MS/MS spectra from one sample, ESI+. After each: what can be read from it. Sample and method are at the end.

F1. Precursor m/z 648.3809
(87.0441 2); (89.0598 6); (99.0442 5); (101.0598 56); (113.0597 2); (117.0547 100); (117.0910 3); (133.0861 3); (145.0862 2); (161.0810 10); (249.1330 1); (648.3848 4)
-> By mass alone: 161.0810 C7H13O4+, 117.0547 C5H9O3+, 101.0598 C5H9O2+, 89.0598 C4H9O2+. No formula scored well. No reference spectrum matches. Retention 394 s.

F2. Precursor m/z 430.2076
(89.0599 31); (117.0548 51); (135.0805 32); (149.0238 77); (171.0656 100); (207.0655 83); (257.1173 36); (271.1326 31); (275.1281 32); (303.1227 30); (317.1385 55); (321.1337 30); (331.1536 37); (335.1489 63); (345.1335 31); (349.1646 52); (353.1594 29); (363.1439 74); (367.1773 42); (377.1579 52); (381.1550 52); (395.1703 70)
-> By mass alone: 171.0656 C8H11O4+, 135.0805 C9H11O+, 117.0548 C5H9O3+, 89.0599 C4H9O2+. Often a marker: 89.0599 (polyethylene glycol unit); isomers are possible. No formula scored well. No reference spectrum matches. Retention 394 s.

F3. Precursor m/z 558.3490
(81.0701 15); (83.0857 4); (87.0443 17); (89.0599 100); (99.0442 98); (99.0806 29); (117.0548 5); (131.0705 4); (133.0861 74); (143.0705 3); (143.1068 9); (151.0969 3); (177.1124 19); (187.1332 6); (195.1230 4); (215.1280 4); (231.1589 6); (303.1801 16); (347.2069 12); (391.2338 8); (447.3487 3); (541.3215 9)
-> By mass alone: 143.1068 C8H15O2+, 133.0861 C6H13O3+, 117.0548 C5H9O3+, 99.0806 C6H11O+, 99.0442 C5H7O2+, 89.0599 C4H9O2+, 87.0443 C4H7O2+, 81.0701 C6H9+. Often a marker: 133.0861 (polyethylene glycol unit), 89.0599 (polyethylene glycol unit); isomers are possible. No formula scored well. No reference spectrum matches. Retention 395 s.

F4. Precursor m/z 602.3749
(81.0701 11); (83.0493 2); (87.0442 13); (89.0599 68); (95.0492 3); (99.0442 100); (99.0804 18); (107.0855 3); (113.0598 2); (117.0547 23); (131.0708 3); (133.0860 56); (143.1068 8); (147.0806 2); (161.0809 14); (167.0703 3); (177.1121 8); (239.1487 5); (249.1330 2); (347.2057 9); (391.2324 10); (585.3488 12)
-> By mass alone: 143.1068 C8H15O2+, 133.0860 C6H13O3+, 117.0547 C5H9O3+, 99.0804 C6H11O+, 99.0442 C5H7O2+, 89.0599 C4H9O2+, 87.0442 C4H7O2+, 81.0701 C6H9+. Often a marker: 133.0860 (polyethylene glycol unit), 89.0599 (polyethylene glycol unit); isomers are possible. No formula scored well. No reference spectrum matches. Retention 396 s.

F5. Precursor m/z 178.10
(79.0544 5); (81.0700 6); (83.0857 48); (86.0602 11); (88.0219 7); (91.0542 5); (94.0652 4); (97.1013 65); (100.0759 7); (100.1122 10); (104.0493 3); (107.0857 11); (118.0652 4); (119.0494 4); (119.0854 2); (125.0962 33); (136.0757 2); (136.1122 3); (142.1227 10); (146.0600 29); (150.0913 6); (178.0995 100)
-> By mass alone: 142.1227 C8H16NO+, 125.0962 C8H13O+, 107.0857 C8H11+, 100.1122 C6H14N+, 100.0759 C5H10NO+, 97.1013 C7H13+, 86.0602 C4H8NO+, 83.0857 C6H11+. No formula scored well. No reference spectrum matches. Retention 397 s.

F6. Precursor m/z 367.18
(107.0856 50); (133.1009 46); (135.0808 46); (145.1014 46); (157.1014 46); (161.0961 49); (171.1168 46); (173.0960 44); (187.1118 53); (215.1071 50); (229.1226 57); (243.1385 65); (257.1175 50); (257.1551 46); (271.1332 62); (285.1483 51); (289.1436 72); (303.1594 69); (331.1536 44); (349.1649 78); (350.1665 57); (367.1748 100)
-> Reads as calcium adduct ion (CaC18H31O5+). Retention 398 s.

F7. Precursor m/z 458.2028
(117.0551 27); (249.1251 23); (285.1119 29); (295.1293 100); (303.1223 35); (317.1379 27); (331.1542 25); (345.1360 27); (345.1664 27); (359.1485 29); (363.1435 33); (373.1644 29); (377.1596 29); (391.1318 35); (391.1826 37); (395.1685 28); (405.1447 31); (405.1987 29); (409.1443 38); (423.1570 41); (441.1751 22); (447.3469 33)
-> By mass alone: 117.0551 C5H9O3+. No formula scored well. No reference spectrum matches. Retention 399 s.

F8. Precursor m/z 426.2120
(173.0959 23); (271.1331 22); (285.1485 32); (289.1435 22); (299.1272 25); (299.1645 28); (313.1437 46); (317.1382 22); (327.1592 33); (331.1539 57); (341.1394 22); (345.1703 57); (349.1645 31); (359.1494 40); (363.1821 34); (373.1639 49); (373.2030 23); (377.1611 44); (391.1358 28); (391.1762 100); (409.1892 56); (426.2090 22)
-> No formula scored well. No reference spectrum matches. Retention 399 s.

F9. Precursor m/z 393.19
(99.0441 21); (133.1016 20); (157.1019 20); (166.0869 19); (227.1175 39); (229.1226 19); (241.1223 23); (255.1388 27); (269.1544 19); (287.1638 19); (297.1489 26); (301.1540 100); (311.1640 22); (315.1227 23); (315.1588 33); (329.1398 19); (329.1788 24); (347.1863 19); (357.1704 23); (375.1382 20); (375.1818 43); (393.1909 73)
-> By mass alone: 166.0869 C9H12NO2+, 157.1019 C12H13+, 133.1016 C10H13+, 99.0441 C5H7O2+. No formula scored well. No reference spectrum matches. Retention 402 s.

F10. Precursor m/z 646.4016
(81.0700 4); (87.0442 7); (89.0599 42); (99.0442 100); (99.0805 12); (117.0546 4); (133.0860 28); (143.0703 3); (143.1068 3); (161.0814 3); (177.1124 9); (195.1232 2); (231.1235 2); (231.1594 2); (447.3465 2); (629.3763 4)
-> By mass alone: 133.0860 C6H13O3+, 99.0805 C6H11O+, 99.0442 C5H7O2+, 89.0599 C4H9O2+, 87.0442 C4H7O2+. Often a marker: 133.0860 (polyethylene glycol unit), 89.0599 (polyethylene glycol unit); isomers are possible. No formula scored well. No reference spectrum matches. Retention 403 s.

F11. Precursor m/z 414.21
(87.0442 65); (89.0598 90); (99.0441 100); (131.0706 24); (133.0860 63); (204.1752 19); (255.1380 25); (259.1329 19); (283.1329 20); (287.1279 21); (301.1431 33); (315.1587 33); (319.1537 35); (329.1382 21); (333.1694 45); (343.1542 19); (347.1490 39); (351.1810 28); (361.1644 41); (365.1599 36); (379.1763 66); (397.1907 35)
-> By mass alone: 133.0860 C6H13O3+, 131.0706 C6H11O3+, 99.0441 C5H7O2+, 89.0598 C4H9O2+, 87.0442 C4H7O2+. Often a marker: 133.0860 (polyethylene glycol unit), 89.0598 (polyethylene glycol unit); isomers are possible. No formula scored well. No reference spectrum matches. Retention 403 s.

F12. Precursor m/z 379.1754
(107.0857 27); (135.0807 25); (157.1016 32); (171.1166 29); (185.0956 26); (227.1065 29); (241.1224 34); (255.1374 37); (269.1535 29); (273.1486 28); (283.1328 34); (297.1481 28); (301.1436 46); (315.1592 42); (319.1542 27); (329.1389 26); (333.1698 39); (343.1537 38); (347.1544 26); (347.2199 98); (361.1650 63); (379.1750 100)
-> By mass alone: 171.1166 C13H15+, 157.1016 C12H13+, 135.0807 C9H11O+, 107.0857 C8H11+. No formula scored well. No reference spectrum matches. Retention 404 s.

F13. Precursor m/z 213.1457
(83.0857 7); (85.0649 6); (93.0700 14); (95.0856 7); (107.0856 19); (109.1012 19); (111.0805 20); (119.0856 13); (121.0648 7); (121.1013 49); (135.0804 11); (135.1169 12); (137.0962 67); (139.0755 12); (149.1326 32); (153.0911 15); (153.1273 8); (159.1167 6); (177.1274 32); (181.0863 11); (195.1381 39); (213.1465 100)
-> By mass alone: 137.0962 C9H13O+. No formula scored well. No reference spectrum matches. Retention 404 s.

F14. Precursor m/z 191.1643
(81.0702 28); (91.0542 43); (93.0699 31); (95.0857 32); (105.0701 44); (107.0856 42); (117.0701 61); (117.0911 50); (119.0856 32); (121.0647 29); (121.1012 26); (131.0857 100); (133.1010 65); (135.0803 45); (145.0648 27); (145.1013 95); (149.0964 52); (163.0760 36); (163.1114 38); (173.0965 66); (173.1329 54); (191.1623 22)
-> By mass alone: 117.0911 C6H13O2+. No formula scored well. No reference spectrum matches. Retention 405 s.

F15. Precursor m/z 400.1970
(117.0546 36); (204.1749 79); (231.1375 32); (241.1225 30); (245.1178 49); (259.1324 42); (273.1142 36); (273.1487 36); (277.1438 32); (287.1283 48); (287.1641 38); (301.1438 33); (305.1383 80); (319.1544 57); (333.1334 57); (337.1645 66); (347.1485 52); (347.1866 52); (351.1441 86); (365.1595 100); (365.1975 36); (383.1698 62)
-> By mass alone: 117.0546 C5H9O3+. No formula scored well. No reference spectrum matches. Retention 407 s.

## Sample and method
Source given for the study: environmental samples
Acquired on: Q Exactive
Sample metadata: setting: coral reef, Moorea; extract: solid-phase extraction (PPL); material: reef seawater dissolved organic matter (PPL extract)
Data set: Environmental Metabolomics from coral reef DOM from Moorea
